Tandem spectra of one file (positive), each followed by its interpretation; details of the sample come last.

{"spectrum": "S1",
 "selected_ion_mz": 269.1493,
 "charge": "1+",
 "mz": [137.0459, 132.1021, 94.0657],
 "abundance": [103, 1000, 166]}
Tentative composition C12H18N6Na+. Another ion of the same compound would help confirm this. Much of the strong signal is not assigned to this ion. Retention time: 0.7 min.

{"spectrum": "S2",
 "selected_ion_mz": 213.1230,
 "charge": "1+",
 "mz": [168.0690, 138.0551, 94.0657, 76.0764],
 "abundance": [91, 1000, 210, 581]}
Tentative composition C10H17N2O3+. A better scan would help confirm this. Retention time: 0.7 min.

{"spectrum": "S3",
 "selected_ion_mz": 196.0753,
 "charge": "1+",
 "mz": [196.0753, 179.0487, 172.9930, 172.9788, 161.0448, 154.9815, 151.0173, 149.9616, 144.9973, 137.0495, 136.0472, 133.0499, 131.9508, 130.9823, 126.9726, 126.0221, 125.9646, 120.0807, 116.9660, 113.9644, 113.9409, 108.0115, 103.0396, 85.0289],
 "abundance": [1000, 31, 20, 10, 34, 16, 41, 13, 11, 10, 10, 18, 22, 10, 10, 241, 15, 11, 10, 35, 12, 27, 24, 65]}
Candidate ion formulas, none certain: C5H14N3O3S+ (score 0.78, explains 45%). Top candidate: [M+H]+ of C5H13N3O3S. Under C5H14N3O3S+: assigned ions: 151.0173 C3H7N2O3S+, 126.0221 C2H8NO3S+, 85.0289 C4H5O2+. Losses from the precursor: NH3 to 179.0487, C2H7N to 151.0173. Retention time: 0.8 min.

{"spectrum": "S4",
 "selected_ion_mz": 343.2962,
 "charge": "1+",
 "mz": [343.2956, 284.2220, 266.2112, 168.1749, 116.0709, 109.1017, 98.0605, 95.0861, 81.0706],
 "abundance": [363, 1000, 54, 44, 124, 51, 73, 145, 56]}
Assigned ions: 168.1749 C11H22N+, 116.0709 C5H10NO2+, 109.1017 C8H13+, 98.0605 C5H8NO+, 95.0861 C7H11+, 81.0706 C6H9+. Composition C19H39N2O3+; not identified further. Retention time: 3.7 min.

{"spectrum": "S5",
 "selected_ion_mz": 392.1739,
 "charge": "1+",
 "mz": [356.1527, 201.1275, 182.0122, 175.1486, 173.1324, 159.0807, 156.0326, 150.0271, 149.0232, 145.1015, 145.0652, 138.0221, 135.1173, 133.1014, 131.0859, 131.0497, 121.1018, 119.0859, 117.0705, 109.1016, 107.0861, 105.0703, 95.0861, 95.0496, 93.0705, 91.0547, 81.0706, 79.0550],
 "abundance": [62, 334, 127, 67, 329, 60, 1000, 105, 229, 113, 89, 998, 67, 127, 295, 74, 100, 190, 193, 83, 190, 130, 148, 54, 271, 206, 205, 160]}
Candidate ion formulas, none certain: C17H30NO7S+ (score 0.29, explains 86%). Retention time: 5.0 min.

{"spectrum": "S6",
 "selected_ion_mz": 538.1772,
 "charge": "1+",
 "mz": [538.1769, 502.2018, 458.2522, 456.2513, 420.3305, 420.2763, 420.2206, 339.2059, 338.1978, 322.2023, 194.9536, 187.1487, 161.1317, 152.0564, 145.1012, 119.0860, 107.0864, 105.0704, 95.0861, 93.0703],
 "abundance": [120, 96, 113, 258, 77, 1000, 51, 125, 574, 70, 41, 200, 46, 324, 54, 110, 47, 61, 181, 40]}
Unassigned. Retention time: 5.8 min.

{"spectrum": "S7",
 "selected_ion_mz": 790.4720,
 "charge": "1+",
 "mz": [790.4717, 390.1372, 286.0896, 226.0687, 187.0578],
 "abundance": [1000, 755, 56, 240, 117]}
Tentative composition C41H69NNaO12+. Another ion of the same compound would help confirm this. Retention time: 6.4 min.

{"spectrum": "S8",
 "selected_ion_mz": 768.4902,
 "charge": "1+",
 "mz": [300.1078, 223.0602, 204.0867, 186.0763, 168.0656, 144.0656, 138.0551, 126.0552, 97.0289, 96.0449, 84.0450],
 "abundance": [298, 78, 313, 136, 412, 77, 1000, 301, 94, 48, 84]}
Main product ions: 168.0656 C8H10NO3+, 138.0551 C7H8NO2+. Tentative composition C41H70NO12+. Class: Steroids and steroid derivatives. Retention time: 6.4 min.

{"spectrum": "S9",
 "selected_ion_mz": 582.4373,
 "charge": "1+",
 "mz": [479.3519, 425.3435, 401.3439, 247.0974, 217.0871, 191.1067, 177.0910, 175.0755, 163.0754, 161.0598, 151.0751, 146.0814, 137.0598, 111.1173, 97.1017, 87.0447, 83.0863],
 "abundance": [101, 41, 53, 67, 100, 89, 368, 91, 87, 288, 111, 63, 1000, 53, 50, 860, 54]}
Assigned ions: 177.0910 C11H13O2+, 161.0598 C10H9O2+, 137.0598 C8H9O2+, 87.0447 C4H7O2+. [M+NH4]+ of C33H56O7; a weak lead is Cc1cc(OC2OC(CO)C(O)C(O)C2O)cc2c1OC(C)(CCCC(C)CCCC(C)CCCC(C)C)CC2 or something close to it. Class: Prenol lipids. Retention time: 8.3 min.
Possible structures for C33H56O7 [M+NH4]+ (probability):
40% Cc1cc(OC2OC(CO)C(O)C(O)C2O)cc2c1OC(C)(CCCC(C)CCCC(C)CCCC(C)C)CC2
60% none of these

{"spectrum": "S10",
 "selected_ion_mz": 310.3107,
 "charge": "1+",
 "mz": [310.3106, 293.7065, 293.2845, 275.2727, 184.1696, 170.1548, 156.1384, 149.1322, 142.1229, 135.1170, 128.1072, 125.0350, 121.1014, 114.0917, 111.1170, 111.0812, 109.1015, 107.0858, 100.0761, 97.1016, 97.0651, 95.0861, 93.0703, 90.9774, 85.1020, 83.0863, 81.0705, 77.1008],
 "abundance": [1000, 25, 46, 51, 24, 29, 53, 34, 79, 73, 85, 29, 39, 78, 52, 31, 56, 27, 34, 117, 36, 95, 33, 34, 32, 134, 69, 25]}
Ion C20H40NO+, likely [M+H]+ of C20H39NO; structure open. Retention time: 9.8 min.

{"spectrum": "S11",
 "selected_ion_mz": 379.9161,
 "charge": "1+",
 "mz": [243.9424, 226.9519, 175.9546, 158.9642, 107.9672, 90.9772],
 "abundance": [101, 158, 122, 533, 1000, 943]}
Likely inorganic or metal-containing ion. Retention time: 12.8 min.

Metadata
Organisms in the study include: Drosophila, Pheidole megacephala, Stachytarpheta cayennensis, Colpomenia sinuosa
MS platform: Q Exactive
This injection: latitude and longitude as deposited: 21.64 N, 158.07 W; extract: methanol-water (4:1); material: insect; method: C18 reverse phase, positive mode, Q Exactive
Study: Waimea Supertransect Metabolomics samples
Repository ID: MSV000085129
